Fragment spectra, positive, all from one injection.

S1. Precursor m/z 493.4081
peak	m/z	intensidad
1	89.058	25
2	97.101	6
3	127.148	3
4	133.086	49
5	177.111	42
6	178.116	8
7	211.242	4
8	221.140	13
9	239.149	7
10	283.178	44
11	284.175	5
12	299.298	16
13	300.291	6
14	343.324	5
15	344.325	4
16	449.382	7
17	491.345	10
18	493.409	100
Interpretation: Tentative composition C27H57O7+. A better scan would help confirm this. tR 463 s.
Chance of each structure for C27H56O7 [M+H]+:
  CCCCCCCCCCCCCCCOCCOCCOCCOCCOCCOCCO (0.13)
  something else (0.87)
Peak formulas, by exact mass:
  493.409 C27H57O7+ precursor
  449.382 C25H53O6+ loss of C2H4O
  239.149 C10H23O6+
  211.242 C15H31+
  127.148 C9H19+
  97.101 C7H13+

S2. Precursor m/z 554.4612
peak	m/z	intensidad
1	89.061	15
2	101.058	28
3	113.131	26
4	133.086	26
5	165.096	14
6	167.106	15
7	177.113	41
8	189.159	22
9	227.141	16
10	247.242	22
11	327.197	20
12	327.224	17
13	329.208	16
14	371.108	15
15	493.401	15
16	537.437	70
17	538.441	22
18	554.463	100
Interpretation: Ion formula C29H64NO8+; adduct and structure open. A better scan would help confirm this. tR 463 s.

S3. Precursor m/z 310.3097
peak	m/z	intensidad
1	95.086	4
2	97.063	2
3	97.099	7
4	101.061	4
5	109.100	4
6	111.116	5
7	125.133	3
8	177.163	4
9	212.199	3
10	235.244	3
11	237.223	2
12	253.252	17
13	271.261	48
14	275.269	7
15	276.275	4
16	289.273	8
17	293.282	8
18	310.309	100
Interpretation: Tentative composition C20H40NO+. A better scan would help confirm this. tR 472 s.

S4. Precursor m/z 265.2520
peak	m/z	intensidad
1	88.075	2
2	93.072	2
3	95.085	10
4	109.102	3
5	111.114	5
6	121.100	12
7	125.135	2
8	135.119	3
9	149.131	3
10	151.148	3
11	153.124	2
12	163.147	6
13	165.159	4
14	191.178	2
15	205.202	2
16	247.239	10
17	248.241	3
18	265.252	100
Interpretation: Ion formula C18H33O+; adduct and structure open. tR 467 s.

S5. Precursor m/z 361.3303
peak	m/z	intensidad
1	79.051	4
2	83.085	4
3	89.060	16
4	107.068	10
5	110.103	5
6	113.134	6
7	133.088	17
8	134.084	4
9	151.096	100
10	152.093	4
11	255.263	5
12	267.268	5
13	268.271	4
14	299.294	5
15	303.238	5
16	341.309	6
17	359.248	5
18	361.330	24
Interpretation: C21H45O4+; most likely C21H44O4 as [M+H]+. No structure assigned. A better scan would help confirm this. tR 466 s.
Chance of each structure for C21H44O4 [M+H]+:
  2-[2-(2-pentadecoxyethoxy)ethoxy]ethanol, CCCCCCCCCCCCCCCOCCOCCOCCO (0.39)
  2-[2-[2-(2-methyltetradecan-3-yloxy)ethoxy]ethoxy]ethanol, CCCCCCCCCCCC(OCCOCCOCCO)C(C)C (0.03)
  something else (0.58)
Peak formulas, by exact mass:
  361.330 C21H45O4+ precursor
  299.294 C19H39O2+ loss of C2H6O2
  267.268 C18H35O+ loss of C3H10O3
  151.096 C6H15O4+
  83.085 C6H11+

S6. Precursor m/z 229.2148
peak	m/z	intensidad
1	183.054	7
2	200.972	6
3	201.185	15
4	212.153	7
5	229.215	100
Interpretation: Tentative composition C14H29O2+. tR 459 s.

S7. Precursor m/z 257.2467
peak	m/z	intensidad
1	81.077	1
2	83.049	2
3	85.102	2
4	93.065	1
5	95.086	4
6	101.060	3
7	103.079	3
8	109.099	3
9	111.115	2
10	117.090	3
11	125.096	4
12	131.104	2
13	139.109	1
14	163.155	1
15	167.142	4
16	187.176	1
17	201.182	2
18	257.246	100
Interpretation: Ion formula C16H33O2+; adduct and structure open. tR 453 s.

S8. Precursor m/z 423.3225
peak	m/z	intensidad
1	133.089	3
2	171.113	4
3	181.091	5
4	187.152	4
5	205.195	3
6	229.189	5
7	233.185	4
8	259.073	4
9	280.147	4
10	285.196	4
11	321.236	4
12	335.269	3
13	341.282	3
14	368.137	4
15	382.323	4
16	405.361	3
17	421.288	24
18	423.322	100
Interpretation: Tentative composition C27H44NaO2+. This ion alone may not settle the call. tR 470 s.

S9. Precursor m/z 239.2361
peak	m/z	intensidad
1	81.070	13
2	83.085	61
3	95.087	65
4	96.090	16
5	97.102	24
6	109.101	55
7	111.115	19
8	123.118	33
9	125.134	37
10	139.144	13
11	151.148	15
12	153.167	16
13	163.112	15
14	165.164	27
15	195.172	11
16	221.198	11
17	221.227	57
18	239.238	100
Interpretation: C16H31O+; most likely C16H30O as [M+H]+. No structure assigned. A better scan would help confirm this. tR 453 s.
Peak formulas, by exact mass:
  239.238 C16H31O+ precursor
  221.227 C16H29+ loss of H2O
  165.164 C12H21+ loss of C4H10O
  151.148 C11H19+ loss of C5H12O
  123.118 C9H15+
  111.115 C8H15+
  109.101 C8H13+
  97.102 C7H13+
  83.085 C6H11+
  81.070 C6H9+

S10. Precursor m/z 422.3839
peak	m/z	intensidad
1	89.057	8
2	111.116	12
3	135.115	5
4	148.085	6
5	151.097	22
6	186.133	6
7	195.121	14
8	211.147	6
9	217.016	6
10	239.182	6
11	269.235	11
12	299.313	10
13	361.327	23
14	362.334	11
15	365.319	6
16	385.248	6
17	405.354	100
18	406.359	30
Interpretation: Tentative composition C23H52NO5+. A better scan would help confirm this. tR 466 s.
Chance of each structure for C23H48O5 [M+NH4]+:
  2-[2-[2-(2-pentadecoxyethoxy)ethoxy]ethoxy]ethanol, CCCCCCCCCCCCCCCOCCOCCOCCOCCO (0.24)
  something else (0.76)
Peak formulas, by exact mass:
  405.354 C23H49O5+ loss of NH3
  195.121 C8H19O5+
  151.097 C6H15O4+
  135.115 C10H15+
  111.116 C8H15+

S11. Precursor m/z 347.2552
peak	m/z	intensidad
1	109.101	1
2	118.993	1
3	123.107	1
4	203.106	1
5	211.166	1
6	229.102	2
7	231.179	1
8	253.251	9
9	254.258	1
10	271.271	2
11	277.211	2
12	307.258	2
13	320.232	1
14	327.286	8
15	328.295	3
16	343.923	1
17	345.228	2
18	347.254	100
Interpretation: Tentative composition C20H36NaO3+. This ion alone may not settle the call. tR 454 s.

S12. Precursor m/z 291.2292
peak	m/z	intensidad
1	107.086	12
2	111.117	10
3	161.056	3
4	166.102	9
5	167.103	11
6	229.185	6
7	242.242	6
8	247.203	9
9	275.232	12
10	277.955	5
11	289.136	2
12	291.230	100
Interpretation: Ion formula C17H32NaO2+; adduct and structure open. This ion alone may not settle the call. tR 454 s.

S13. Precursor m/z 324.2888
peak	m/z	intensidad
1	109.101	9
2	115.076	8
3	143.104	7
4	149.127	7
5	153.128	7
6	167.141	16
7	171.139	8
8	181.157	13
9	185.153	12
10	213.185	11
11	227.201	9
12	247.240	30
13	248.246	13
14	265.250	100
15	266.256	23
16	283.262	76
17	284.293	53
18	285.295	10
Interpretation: Tentative composition C20H38NO2+. tR 467 s.
Peak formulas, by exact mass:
  283.262 C18H35O2+ loss of C2H3N
  265.250 C18H33O+ loss of C2H5NO
  247.240 C18H31+ loss of C2H7NO2
  227.201 C14H27O2+ loss of C6H11N
  213.185 C13H25O2+
  185.153 C11H21O2+
  171.139 C10H19O2+
  153.128 C10H17O+
  115.076 C6H11O2+
  109.101 C8H13+

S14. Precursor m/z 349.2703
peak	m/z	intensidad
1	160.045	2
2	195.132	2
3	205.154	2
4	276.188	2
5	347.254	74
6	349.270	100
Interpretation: Ion formula C20H38NaO3+; adduct and structure open. This ion alone may not settle the call. tR 456 s.

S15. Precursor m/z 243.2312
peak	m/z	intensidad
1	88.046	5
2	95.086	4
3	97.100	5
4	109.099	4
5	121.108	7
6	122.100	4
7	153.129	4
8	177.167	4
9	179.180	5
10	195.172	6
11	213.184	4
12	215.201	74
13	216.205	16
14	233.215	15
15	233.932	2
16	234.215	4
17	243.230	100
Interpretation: C15H31O2+; most likely C15H30O2 as [M+H]+. No structure assigned. Class: Fatty Acyls. A better scan would help confirm this. tR 475 s.
Chance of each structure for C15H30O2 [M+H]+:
  Methyl tetradecanoate, CCCCCCCCCCCCCC(=O)OC (0.19)
  Ethyl tridecanoate, CCCCCCCCCCCCC(=O)OCC (0.07)
  propionyl dodecanoate, CCCCCCCCCCCC(=O)OCCC (0.03)
  something else (0.71)
Peak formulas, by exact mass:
  243.230 C15H31O2+ precursor
  215.201 C13H27O2+ loss of C2H4
  213.184 C13H25O2+ loss of C2H6
  179.180 C13H23+ loss of C2H8O2
  97.100 C7H13+
  95.086 C7H11+

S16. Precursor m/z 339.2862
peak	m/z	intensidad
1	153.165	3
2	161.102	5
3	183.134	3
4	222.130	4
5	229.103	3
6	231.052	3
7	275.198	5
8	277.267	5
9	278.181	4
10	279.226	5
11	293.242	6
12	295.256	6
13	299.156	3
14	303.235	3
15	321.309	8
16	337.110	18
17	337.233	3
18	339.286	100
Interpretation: Tentative composition C21H39O3+. A better scan would help confirm this. tR 469 s.

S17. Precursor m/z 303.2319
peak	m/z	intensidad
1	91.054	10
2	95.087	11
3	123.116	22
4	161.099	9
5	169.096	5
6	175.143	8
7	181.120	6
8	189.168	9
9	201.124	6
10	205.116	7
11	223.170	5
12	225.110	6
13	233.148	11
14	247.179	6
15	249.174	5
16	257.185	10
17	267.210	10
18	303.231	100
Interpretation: Ion formula C20H31O2+; adduct and structure open. tR 463 s.

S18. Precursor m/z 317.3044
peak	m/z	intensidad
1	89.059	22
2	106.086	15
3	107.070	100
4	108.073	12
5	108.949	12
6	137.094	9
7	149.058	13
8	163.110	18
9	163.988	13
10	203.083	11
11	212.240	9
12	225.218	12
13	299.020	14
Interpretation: Tentative composition C19H41O3+. tR 469 s.
Chance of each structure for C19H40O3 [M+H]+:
  2-methoxy-3-pentadecoxypropan-1-ol, CCCCCCCCCCCCCCCOCC(CO)OC (0.14)
  2-(2-pentadecoxyethoxy)ethanol, CCCCCCCCCCCCCCCOCCOCCO (0.07)
  3-(7-butylundecoxy)-2-methoxypropan-1-ol, CCCCC(CCCC)CCCCCCOCC(CO)OC (0.03)
  something else (0.76)
Peak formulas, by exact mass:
  107.070 C4H11O3+

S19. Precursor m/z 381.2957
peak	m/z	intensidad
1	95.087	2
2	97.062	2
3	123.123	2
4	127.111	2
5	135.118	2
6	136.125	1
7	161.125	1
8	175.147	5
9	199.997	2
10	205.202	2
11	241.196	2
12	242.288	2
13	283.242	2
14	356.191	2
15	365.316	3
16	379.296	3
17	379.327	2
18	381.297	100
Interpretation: Ion formula C21H42NaO4+; adduct and structure open. This ion alone may not settle the call. tR 471 s.

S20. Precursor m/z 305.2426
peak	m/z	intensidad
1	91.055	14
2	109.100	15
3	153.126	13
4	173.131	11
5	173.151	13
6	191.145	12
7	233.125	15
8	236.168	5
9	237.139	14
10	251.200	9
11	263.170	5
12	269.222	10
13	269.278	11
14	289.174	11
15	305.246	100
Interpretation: Ion formula C18H34NaO2+; adduct and structure open. This ion alone may not settle the call. tR 471 s.

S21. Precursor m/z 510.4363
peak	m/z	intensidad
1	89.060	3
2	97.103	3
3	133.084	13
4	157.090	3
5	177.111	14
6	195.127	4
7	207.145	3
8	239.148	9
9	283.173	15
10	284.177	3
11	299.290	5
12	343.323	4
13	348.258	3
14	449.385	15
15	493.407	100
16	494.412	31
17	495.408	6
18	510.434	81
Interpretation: Tentatively CCCCCCCCCCCCCCCOCCOCCOCCOCCOCCOCCO or a related isomer (C27H56O7, [M+NH4]+). Class: Organooxygen compounds. tR 463 s.
Chance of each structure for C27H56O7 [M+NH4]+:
  CCCCCCCCCCCCCCCOCCOCCOCCOCCOCCOCCO (0.61)
  something else (0.39)
Peak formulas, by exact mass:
  510.434 C27H60NO7+ precursor
  493.407 C27H57O7+ loss of NH3
  449.385 C25H53O6+ loss of C2H7NO
  283.173 C12H27O7+
  239.148 C10H23O6+

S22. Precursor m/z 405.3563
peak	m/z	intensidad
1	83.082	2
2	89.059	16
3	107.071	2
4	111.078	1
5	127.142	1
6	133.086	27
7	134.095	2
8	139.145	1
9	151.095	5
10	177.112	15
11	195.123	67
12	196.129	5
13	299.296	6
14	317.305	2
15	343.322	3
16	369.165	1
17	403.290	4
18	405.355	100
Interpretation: Tentatively 2-[2-[2-(2-pentadecoxyethoxy)ethoxy]ethoxy]ethanol, CCCCCCCCCCCCCCCOCCOCCOCCOCCO or a related isomer (C23H48O5, [M+H]+). Class: Organooxygen compounds. tR 466 s.
Chance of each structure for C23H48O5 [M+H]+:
  2-[2-[2-(2-pentadecoxyethoxy)ethoxy]ethoxy]ethanol, CCCCCCCCCCCCCCCOCCOCCOCCOCCO (0.64)
  something else (0.36)
Peak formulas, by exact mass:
  405.355 C23H49O5+ precursor
  343.322 C21H43O3+ loss of C2H6O2
  299.296 C19H39O2+
  195.123 C8H19O5+

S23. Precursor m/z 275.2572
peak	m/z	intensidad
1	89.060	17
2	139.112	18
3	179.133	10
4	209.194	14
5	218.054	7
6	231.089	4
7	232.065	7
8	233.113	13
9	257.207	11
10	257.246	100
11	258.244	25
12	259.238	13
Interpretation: Tentative composition C16H35O3+. A better scan would help confirm this. tR 460 s.
Peak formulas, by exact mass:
  257.246 C16H33O2+ loss of H2O
  139.112 C9H15O+

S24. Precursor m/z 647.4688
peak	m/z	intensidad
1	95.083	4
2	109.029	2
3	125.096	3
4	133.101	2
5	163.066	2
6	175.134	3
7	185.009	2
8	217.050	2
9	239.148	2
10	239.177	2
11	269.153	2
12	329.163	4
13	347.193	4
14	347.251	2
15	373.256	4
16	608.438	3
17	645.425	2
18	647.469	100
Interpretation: Tentative composition C33H68NaO10+. This ion alone may not settle the call. tR 461 s.

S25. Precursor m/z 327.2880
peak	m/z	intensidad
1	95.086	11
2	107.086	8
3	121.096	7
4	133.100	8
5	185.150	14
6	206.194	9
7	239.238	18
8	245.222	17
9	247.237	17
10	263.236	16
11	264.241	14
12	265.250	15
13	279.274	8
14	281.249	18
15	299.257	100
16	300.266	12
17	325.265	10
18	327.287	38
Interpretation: Tentative composition C20H39O3+. tR 472 s.
Chance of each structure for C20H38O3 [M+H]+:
  ethyl 8-(3-octyloxiran-2-yl)octanoate, CCCCCCCCC1OC1CCCCCCCC(=O)OCC (0.10)
  something else (0.90)
Peak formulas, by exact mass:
  327.287 C20H39O3+ precursor
  299.257 C18H35O3+ loss of C2H4
  281.249 C18H33O2+ loss of C2H6O
  263.236 C18H31O+ loss of C2H8O2
  239.238 C16H31O+ loss of C4H8O2
  107.086 C8H11+
  95.086 C7H11+

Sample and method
Species: Homo sapiens
Mass spectrometer: maXis
Preparation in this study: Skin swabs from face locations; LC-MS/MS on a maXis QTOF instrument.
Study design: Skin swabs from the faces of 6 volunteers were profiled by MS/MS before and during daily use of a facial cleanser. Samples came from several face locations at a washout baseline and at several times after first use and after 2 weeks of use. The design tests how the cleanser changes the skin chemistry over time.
Material: facial skin swab
Treatment: Colgate facial cleanser
Time: day 14, 88 hours after use
Dataset: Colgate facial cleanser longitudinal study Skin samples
